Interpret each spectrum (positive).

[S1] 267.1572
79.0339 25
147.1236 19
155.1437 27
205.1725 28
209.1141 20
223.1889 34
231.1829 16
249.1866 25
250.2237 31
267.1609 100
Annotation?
Precursor loses HCl to 231.1829. Fragments with one fitting formula: 147.1236 C5H15N4O+. Eluted at 5.9 min.

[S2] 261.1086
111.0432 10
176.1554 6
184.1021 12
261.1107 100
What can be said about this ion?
Tentative composition C13H18NaO4+. This ion alone may not settle the call. Eluted at 6.0 min.

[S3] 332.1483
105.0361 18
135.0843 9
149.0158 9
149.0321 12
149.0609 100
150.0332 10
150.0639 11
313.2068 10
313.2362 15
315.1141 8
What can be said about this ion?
Tentative composition C18H22NO5+. Eluted at 5.8 min.
Ranked candidates for C18H18O5 [M+NH4]+: Diethylene glycol dibenzoate, O=C(OCCOCCOC(=O)c1ccccc1)c1ccccc1 (0.10) | not listed (0.90)

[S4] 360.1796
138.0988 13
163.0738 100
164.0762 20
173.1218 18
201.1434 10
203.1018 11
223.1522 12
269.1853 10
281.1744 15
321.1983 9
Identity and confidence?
Tentative composition C20H26NO5+. Eluted at 5.8 min.

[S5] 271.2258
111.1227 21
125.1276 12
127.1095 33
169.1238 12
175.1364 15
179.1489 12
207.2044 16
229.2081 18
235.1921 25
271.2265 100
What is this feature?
Tentative composition C16H31O3+. This scan alone may not settle the call. Some main peaks are unassigned, so the spectrum may be mixed. Eluted at 6.0 min.

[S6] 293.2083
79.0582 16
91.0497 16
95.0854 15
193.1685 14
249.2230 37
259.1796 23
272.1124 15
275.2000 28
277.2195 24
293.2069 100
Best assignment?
Precursor loses H2O to 275.2000. Eluted at 5.8 min.

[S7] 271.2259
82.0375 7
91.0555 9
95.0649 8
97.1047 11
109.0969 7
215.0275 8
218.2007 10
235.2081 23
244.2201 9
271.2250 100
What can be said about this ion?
Assigned ions: 235.2081 C16H27O+, 91.0555 C7H7+. Tentative composition C16H31O3+. Eluted at 5.8 min.

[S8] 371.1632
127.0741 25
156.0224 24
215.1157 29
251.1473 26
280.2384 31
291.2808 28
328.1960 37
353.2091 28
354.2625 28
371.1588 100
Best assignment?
No annotation. Eluted at 5.9 min.

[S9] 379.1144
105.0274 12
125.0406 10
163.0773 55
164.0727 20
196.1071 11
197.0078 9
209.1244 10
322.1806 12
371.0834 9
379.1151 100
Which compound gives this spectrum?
Tentative composition C20H20NaO6+. This scan alone may not settle the call. Eluted at 6.0 min.

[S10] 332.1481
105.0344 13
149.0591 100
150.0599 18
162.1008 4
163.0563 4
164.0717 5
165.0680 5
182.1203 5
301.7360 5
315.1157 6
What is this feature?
The ion is C18H22NO5+. This scan alone may not settle the call. Eluted at 5.7 min.
Ranked candidates for C18H18O5 [M+NH4]+: Diethylene glycol dibenzoate, O=C(OCCOCCOC(=O)c1ccccc1)c1ccccc1 (0.30) | not listed (0.70)

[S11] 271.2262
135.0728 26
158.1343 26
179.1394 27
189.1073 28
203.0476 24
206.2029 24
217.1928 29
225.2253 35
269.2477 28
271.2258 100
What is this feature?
Tentative composition C16H31O3+. This scan alone may not settle the call. Some main peaks are unassigned, so the spectrum may be mixed. Eluted at 5.8 min.

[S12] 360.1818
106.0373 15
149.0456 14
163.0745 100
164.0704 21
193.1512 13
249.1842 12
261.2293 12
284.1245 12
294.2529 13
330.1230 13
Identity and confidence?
The ion is C20H26NO5+. This scan alone may not settle the call. Eluted at 5.9 min.

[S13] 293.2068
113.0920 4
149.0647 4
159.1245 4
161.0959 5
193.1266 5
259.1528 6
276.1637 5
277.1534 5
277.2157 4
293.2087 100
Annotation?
Tentative composition C18H29O3+. This scan alone may not settle the call. Eluted at 5.9 min.

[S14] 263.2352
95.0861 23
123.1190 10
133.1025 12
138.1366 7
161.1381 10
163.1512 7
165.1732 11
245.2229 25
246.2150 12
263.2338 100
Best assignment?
Assigned ions: 133.1025 C10H13+, 95.0861 C7H11+. Tentative composition C18H31O+. Eluted at 6.0 min.

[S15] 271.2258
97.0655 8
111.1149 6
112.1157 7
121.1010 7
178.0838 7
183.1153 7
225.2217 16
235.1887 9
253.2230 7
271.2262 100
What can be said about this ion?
Precursor loses CH2O2 to 225.2217. Tentative composition C16H31O3+. This scan alone may not settle the call. Eluted at 5.9 min.

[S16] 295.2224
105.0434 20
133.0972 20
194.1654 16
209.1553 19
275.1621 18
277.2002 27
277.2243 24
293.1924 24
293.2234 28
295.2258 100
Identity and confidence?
Tentative composition C18H31O3+. This scan alone may not settle the call. Some main peaks are unassigned, so the spectrum may be mixed. Eluted at 5.8 min.

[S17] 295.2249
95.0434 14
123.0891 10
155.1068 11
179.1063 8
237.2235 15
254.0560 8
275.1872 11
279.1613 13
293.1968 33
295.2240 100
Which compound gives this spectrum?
Tentative composition C18H31O3+. This scan alone may not settle the call. Eluted at 5.8 min.

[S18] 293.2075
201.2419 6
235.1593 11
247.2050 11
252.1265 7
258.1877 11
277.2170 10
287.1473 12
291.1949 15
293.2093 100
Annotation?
Precursor loses CH2O2 to 247.2050. Tentative composition C18H29O3+. This scan alone may not settle the call. Eluted at 6.0 min.

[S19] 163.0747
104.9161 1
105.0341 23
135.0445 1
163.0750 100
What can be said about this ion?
Likely formula C10H10O2 ([M+H]+, ion C10H11O2+). Eluted at 6.0 min.
Ranked candidates for C10H10O2 [M+H]+: Allyl benzoate, C=CCOC(=O)c1ccccc1 (0.35) | Benzoylacetone, CC(=O)CC(=O)c1ccccc1 (0.10) | 1-(7-methoxycyclohepta-1,3,4,6-tetraen-1-yl)ethanone, COC1=CC=C=CC=C1C(C)=O (0.06) | not listed (0.49)

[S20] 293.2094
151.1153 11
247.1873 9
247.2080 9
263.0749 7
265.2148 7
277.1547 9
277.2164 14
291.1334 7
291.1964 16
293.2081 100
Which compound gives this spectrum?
Precursor loses CO to 265.2148. The ion is C18H29O3+. This scan alone may not settle the call. Eluted at 5.8 min.

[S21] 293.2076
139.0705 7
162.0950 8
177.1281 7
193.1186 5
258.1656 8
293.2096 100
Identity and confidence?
Tentative composition C18H29O3+. This scan alone may not settle the call. Eluted at 5.9 min.

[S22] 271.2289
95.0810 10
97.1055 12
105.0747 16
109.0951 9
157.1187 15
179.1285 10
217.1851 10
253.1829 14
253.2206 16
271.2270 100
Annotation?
Precursor loses H2O to 253.2206. Tentative composition C16H31O3+. This scan alone may not settle the call. Eluted at 5.9 min.

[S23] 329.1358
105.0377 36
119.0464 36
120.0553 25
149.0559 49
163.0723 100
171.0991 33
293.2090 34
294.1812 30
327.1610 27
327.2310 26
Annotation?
Tentative composition C19H21O5+. This scan alone may not settle the call. Some main peaks are unassigned, so the spectrum may be mixed. Eluted at 5.8 min.

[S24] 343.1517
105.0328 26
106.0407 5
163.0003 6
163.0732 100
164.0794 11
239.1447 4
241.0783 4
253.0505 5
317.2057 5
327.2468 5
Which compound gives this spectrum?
The ion is C20H23O5+. This scan alone may not settle the call. Some main peaks are unassigned, so the spectrum may be mixed. Eluted at 5.8 min.

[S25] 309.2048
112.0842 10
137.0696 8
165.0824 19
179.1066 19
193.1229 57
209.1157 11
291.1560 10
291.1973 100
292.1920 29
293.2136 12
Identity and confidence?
Precursor loses H2O to 291.1973. Assigned ions: 291.1973 C18H27O3+, 209.1157 C12H17O3+, 193.1229 C12H17O2+, 179.1066 C11H15O2+. Likely formula C18H28O4 ([M+H]+, ion C18H29O4+). Eluted at 5.8 min.
Ranked candidates for C18H28O4 [M+H]+: C=CCC1OC2OC3(C)CCC4C(C)CCC(C1C)C24OO3 (0.38) | not listed (0.62)

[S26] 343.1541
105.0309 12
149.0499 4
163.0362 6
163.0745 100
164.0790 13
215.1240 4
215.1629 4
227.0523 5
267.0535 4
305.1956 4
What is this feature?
[M+H]+ of C20H22O5, probably Di(propylene glycol) dibenzoate, CC(COCC(C)OC(=O)c1ccccc1)OC(=O)c1ccccc1. This scan alone may not settle the call. Eluted at 5.9 min.
Ranked candidates for C20H22O5 [M+H]+: Di(propylene glycol) dibenzoate, CC(COCC(C)OC(=O)c1ccccc1)OC(=O)c1ccccc1 (0.74) | 2-(2-benzoyloxypropoxy)propyl benzoate, CC(COC(=O)c1ccccc1)OCC(C)OC(=O)c1ccccc1 (0.05) | not listed (0.21)

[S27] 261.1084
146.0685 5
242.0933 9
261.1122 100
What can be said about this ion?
Likely formula C13H18O4 ([M+Na]+, ion C13H18NaO4+). This ion alone may not settle the call. Eluted at 5.8 min.

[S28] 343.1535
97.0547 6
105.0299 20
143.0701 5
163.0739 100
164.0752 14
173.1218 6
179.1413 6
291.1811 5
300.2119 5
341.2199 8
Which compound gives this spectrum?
[M+H]+ of C20H22O5; best candidate, uncertain: Di(propylene glycol) dibenzoate, CC(COCC(C)OC(=O)c1ccccc1)OC(=O)c1ccccc1. This scan alone may not settle the call. Eluted at 5.8 min.
Ranked candidates for C20H22O5 [M+H]+: Di(propylene glycol) dibenzoate, CC(COCC(C)OC(=O)c1ccccc1)OC(=O)c1ccccc1 (0.59) | 2-(2-benzoyloxypropoxy)propyl benzoate, CC(COC(=O)c1ccccc1)OCC(C)OC(=O)c1ccccc1 (0.06) | 3-(3-benzoyloxypropoxy)propyl benzoate, O=C(OCCCOCCCOC(=O)c1ccccc1)c1ccccc1 (0.06) | not listed (0.29)

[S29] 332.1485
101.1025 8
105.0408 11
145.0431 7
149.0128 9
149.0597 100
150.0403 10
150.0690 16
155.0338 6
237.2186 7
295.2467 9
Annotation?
Peaks explained: 155.0338 C7H7O4+, 150.0403 C4H8NO5+, 149.0597 C9H9O2+. Tentative composition C18H22NO5+. Eluted at 5.8 min.

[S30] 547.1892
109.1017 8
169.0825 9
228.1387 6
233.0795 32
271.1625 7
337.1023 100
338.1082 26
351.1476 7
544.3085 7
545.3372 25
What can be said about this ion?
Fragments with one fitting formula: 109.1017 C8H13+. Eluted at 5.9 min.

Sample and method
Source given for the study: environmental samples
MS platform: maXis
Method: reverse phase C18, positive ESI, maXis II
Setting: semi-arid steppe facility
Treatment: cadaver decomposition
Material: soil swab near human cadaver
Title: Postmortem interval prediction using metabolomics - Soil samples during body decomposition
